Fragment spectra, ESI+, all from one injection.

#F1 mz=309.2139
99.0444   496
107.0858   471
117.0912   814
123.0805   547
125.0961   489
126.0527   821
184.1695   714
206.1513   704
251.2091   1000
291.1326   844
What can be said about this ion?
Small ions: 125.0961 C8H13O+, 117.0912 C6H13O2+, 99.0444 C5H7O2+. RT 174 s.

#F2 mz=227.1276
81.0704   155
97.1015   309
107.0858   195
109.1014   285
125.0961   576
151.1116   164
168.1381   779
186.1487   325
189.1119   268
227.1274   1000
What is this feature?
Composition C12H19O4+; not identified further. RT 159 s.

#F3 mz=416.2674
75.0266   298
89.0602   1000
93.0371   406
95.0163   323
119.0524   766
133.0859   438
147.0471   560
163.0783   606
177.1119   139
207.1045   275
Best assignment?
Small ions: 133.0859 C6H13O3+, 89.0602 C4H9O2+. Commonly read as 133.0859 (polyethylene glycol unit), 89.0602 (polyethylene glycol unit), though other structures fit. RT 179 s.

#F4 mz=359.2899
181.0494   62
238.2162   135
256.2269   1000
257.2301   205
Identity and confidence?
Formula candidates: C19H39N2O4+, score 0.44. RT 177 s.

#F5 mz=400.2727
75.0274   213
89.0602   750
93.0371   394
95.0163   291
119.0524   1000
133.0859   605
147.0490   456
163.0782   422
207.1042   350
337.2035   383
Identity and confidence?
Small ions: 133.0859 C6H13O3+, 89.0602 C4H9O2+. Commonly read as 133.0859 (polyethylene glycol unit), 89.0602 (polyethylene glycol unit), though other structures fit. RT 175 s.

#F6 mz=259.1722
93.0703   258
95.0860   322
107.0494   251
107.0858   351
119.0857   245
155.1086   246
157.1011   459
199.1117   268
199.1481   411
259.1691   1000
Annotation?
Small ions: 95.0860 C7H11+. RT 168 s.

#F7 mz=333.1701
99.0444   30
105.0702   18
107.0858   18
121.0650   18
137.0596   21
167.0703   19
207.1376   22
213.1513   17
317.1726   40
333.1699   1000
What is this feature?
Ion formula probably C19H25O5+. Another ion of the same compound would help confirm this. RT 168 s.

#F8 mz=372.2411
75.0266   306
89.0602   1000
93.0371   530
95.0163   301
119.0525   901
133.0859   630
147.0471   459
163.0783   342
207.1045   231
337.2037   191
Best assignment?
Precursor loses H2O + NH3 to 337.2037. Small ions: 133.0859 C6H13O3+, 89.0602 C4H9O2+. Commonly read as 133.0859 (polyethylene glycol unit), 89.0602 (polyethylene glycol unit), though other structures fit. RT 175 s.

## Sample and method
Listed for the study as a whole: Homo sapiens, environmental samples
Mass spectrometer: Orbitrap (Q-Exactive)
Study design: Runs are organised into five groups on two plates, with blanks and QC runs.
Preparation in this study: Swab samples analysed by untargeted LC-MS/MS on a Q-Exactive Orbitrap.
Sample: material: swab
